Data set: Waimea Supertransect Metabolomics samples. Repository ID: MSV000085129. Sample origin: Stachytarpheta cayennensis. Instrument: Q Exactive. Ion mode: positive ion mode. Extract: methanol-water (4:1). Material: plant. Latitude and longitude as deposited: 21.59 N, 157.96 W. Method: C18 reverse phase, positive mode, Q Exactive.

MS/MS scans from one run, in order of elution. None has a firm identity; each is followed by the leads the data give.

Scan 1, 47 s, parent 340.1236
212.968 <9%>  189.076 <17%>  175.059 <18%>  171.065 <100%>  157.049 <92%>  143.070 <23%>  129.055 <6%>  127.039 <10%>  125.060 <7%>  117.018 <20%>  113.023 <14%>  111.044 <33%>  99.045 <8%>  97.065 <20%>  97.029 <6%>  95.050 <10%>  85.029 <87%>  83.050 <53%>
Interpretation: Main product ions: 171.065 C8H11O4+, 157.049 C7H9O4+, 143.070 C7H11O3+, 111.044 C6H7O2+, 85.029 C4H5O2+, 83.050 C5H7O+. C12H22NO10+; most likely C12H18O10 as [M+NH4]+. No structure assigned. Confidence 0.75.
Candidates for C12H18O10 [M+NH4]+, with the chance of each: Lepidimoic acid, CC1OC(O)C(OC2OC(C(=O)O)=CC(O)C2O)C(O)C1O (17%); CC(O)C(O)C(O)C(C=O)OC1OC(C(=O)O)=CC(O)C1O (3%); not listed (80%)

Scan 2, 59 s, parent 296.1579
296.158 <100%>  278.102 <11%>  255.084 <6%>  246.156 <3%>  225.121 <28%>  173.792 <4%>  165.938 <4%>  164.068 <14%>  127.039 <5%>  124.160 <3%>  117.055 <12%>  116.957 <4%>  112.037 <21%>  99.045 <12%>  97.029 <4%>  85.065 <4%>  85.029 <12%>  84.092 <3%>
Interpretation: By mass alone: 127.039 C6H7O3+, 117.055 C5H9O3+, 99.045 C5H7O2+. Tentative formulas, best first: C12H23N3NaO4+, score 0.09.

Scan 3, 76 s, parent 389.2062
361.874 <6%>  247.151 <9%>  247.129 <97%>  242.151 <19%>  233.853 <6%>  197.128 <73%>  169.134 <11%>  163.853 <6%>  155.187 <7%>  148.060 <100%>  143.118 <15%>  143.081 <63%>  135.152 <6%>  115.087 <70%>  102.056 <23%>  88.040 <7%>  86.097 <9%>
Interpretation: Tentative formulas, best first: C21H29N2O5+, score 0.79. Top candidate: [M+H]+ of C21H28N2O5. Under C21H29N2O5+: peaks explained: 247.129 C10H19N2O5+, 197.128 C10H17N2O2+, 148.060 C5H10NO4+, 115.087 C5H11N2O+.

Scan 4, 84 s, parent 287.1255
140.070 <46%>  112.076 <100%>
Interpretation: Tentative composition C15H20NaO4+. Another ion of the same compound would help confirm this. Some main peaks are unassigned, so the spectrum may be mixed.

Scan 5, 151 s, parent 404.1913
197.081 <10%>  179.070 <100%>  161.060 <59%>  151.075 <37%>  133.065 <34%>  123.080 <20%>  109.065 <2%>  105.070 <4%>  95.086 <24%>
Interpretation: Tentative formulas, best first: C18H30NO9+, score 0.88. Top candidate: [M+NH4]+ of C18H26O9. Under C18H30NO9+: fragments: 179.070 C10H11O3+, 161.060 C10H9O2+, 151.075 C9H11O2+.

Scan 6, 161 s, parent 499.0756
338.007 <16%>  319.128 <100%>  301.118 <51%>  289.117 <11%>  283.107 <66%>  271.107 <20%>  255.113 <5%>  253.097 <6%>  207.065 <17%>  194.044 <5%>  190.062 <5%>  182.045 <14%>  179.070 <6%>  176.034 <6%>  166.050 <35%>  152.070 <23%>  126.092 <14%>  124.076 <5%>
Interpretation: By mass alone: 166.050 C8H8NO3+, 152.070 C8H10NO2+, 126.092 C7H12NO+.

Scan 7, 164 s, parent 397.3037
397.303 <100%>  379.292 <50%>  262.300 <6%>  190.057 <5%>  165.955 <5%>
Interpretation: C20H42N2NaO4+; most likely C20H42N2O4 as [M+Na]+. No structure assigned. Another ion of the same compound would help confirm this. Confidence 0.80.

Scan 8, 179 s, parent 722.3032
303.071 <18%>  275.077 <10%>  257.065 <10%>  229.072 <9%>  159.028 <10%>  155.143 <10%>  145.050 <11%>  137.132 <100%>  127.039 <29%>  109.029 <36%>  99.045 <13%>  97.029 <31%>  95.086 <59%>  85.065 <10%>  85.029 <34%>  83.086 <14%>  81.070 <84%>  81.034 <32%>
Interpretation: By mass alone: 137.132 C10H17+, 95.086 C7H11+, 81.070 C6H9+.

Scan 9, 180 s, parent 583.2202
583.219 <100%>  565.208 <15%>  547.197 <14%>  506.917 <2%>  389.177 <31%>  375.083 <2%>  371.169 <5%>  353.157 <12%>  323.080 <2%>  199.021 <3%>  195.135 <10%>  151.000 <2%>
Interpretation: Tentative composition C22H40NaO16+. Another ion of the same compound would help confirm this. Confidence 0.75.

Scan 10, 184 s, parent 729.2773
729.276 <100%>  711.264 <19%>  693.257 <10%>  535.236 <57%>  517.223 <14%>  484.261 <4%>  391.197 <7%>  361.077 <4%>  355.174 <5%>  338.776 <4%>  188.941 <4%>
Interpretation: Precursor loses 2 H2O to 693.257. Tentative formulas, best first: C35H47ClN2NaO11+, score 0.16.

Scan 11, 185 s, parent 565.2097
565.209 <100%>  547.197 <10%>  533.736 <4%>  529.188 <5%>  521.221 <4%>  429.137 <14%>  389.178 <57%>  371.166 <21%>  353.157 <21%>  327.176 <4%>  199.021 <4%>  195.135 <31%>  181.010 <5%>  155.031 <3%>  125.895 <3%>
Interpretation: Precursor loses C6H8O6 to 389.178. Fragment formulas: 429.137 C17H26NaO11+, 389.178 C16H30NaO9+, 353.157 C16H26NaO7+, 195.135 C10H20NaO2+. C22H38NaO15+; most likely C22H38O15 as [M+Na]+. No structure assigned. Confidence 0.79.

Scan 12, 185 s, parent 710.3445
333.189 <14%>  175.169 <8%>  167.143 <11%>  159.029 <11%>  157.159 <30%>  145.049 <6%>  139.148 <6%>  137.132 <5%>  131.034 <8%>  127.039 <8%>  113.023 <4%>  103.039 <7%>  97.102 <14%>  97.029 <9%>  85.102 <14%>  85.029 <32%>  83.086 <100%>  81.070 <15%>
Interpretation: By mass alone: 157.159 C10H21O+, 85.029 C4H5O2+, 83.086 C6H11+.

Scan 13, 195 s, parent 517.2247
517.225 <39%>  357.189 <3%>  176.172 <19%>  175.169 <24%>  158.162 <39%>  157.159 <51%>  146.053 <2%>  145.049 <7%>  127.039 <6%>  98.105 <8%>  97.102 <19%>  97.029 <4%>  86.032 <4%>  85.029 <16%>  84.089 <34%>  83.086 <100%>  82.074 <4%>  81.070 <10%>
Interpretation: C22H38NaO12+; most likely C22H38O12 as [M+Na]+. No structure assigned. A better scan would help confirm this. Confidence 0.89.

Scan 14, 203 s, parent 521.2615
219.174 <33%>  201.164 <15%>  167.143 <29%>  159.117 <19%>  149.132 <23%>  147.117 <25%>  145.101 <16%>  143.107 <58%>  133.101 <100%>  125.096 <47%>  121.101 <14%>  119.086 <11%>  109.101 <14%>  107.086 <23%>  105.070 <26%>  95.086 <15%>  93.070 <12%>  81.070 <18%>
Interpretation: By mass alone: 143.107 C8H15O2+, 133.101 C10H13+, 125.096 C8H13O+.

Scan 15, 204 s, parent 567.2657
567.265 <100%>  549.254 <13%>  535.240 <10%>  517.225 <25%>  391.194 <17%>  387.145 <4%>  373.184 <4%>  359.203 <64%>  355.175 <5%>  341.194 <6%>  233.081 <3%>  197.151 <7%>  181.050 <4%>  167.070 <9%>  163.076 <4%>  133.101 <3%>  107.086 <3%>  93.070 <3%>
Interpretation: Precursor loses CH4O to 535.240. By mass alone: 167.070 C9H11O3+.

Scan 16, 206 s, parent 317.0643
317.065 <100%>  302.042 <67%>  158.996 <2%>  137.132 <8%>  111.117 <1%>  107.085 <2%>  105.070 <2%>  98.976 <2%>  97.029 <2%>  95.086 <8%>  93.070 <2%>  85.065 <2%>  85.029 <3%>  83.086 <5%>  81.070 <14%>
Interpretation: By mass alone: 95.086 C7H11+, 83.086 C6H11+, 81.070 C6H9+. Tentative formulas, best first: C16H13O7+, score 0.35.

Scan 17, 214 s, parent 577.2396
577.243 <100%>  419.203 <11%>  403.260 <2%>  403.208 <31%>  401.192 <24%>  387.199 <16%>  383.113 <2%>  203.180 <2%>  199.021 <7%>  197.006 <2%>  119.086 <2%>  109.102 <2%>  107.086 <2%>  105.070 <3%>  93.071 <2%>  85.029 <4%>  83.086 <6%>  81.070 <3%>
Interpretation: Peaks explained: 403.208 C21H32NaO6+, 401.192 C21H30NaO6+, 199.021 C6H8NaO6+, 83.086 C6H11+. Tentative composition C31H38NaO9+. Confidence 0.51.

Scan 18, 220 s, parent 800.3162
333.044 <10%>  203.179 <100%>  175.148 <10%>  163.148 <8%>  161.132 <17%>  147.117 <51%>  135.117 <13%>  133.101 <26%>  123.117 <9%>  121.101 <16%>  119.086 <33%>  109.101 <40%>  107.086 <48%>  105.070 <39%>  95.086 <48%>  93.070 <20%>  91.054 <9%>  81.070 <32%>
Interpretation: By mass alone: 147.117 C11H15+, 107.086 C8H11+, 95.086 C7H11+.

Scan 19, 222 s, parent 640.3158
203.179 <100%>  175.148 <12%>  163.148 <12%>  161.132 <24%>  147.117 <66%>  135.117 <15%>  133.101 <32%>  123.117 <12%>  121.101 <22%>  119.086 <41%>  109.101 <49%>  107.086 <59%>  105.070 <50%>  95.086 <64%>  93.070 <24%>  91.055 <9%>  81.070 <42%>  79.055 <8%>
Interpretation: C28H50NO15+; most likely C28H46O15 as [M+NH4]+. No structure assigned. Another ion of the same compound would help confirm this. Confidence 0.72.

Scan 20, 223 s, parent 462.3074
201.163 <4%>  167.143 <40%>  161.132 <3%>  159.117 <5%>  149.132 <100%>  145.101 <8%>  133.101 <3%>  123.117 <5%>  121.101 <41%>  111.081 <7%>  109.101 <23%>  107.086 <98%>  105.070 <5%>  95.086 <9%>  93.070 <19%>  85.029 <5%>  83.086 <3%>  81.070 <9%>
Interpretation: Main product ions: 167.143 C11H19O+, 149.132 C11H17+, 121.101 C9H13+, 109.101 C8H13+, 107.086 C8H11+, 93.070 C7H9+. C23H44NO8+; most likely C23H40O8 as [M+NH4]+. No structure assigned. Confidence 0.83.

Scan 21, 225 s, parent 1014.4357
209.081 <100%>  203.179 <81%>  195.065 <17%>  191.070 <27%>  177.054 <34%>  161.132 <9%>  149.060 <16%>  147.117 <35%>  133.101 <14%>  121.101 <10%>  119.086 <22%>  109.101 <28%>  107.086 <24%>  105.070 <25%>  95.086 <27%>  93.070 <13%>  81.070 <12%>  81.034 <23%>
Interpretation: By mass alone: 147.117 C11H15+, 109.101 C8H13+, 95.086 C7H11+.

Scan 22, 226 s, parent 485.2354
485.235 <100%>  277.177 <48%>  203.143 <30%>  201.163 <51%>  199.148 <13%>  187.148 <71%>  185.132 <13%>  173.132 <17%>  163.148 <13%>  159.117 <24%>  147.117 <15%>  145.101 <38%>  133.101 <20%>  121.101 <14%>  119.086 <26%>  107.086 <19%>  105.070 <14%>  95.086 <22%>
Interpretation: By mass alone: 159.117 C12H15+, 145.101 C11H13+, 119.086 C9H11+.

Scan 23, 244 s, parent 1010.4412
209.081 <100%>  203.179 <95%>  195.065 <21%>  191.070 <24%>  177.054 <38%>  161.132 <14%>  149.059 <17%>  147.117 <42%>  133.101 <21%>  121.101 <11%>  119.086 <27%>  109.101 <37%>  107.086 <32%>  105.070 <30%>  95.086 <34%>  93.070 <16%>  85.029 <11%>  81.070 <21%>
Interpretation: By mass alone: 147.117 C11H15+, 109.101 C8H13+, 95.086 C7H11+.

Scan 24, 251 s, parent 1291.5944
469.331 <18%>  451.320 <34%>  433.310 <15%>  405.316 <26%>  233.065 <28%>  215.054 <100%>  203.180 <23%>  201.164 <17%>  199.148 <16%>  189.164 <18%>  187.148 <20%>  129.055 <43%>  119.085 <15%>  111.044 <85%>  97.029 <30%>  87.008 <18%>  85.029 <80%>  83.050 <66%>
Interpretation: Fragment formulas: 215.054 C9H11O6+, 111.044 C6H7O2+. [M+H-H2O]+ of C61H96O30; a weak lead is CC(=O)OC1C(C)OC(OC(=O)C23CCC(C)(C)CC2C2=CCC4C5(C)CC(O)C(OC6OC(CO)C(O)C(O)C6OC6OC(CO)C(O)C(O)C6O)C(C)(C(=O)O)C5CCC4(C)C2(CO)CC3)C(OC2OC(C)C(OC3OCC(O)C(O)C3O)C(O)C2O)C1O or something close to it. Confidence 0.50.

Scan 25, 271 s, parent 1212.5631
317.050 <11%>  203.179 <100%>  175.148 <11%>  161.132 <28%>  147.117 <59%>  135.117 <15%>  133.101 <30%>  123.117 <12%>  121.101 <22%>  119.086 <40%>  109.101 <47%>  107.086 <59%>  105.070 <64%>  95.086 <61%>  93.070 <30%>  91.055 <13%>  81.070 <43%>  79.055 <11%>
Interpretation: By mass alone: 107.086 C8H11+, 105.070 C8H9+, 95.086 C7H11+.
